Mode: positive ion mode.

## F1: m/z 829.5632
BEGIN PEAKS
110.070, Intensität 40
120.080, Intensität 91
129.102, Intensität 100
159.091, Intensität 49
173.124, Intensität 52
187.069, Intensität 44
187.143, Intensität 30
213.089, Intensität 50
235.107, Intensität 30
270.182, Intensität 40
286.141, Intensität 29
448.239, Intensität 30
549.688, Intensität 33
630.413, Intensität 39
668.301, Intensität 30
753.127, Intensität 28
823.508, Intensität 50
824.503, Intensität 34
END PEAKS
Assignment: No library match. Formula: undetermined. Low-mass fragments fit 120.080 C8H10N+. Possible markers: 120.080 (phenylalanine immonium). It comes off at 427 s.

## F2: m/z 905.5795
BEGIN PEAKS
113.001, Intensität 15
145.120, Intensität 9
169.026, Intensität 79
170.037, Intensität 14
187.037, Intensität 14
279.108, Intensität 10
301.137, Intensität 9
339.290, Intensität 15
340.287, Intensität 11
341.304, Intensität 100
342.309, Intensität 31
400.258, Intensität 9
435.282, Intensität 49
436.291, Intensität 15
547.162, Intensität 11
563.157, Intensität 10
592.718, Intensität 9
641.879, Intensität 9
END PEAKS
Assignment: Ion formula probably C44H91O14P2+. This scan alone may not settle the call. Confidence 0.67. It comes off at 625 s.
Annotated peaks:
113.001: CH6O4P+
169.026: C4H10O5P+
187.037: C4H12O6P+
341.304: C21H41O3+

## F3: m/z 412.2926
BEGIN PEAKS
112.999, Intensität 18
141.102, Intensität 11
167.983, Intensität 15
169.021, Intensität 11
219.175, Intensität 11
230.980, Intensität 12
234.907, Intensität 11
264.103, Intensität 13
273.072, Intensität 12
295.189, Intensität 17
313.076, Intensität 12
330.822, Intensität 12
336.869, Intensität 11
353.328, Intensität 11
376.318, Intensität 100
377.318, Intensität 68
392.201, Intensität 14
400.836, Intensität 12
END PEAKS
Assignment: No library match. Formula: undetermined. Neutral losses: HCl to 376.318. It comes off at 635 s.

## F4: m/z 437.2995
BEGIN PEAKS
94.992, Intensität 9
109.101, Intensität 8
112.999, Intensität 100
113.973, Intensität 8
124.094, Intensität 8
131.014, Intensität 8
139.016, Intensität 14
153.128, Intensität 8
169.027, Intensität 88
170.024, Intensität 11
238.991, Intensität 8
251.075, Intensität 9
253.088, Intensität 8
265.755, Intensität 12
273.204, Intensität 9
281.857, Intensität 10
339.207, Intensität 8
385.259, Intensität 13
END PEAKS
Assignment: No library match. Formula: undetermined. Low-mass fragments fit 153.128 C10H17O+, 109.101 C8H13+. It comes off at 736 s.

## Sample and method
Source: Homo sapiens
Mass spectrometer: maXis
Study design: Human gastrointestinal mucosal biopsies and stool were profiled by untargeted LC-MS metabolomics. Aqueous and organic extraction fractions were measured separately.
Method: aqueous extract, maXis
Material: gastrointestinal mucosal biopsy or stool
Data set: Human dataset
Keywords: Human, Gastrointestinal tract
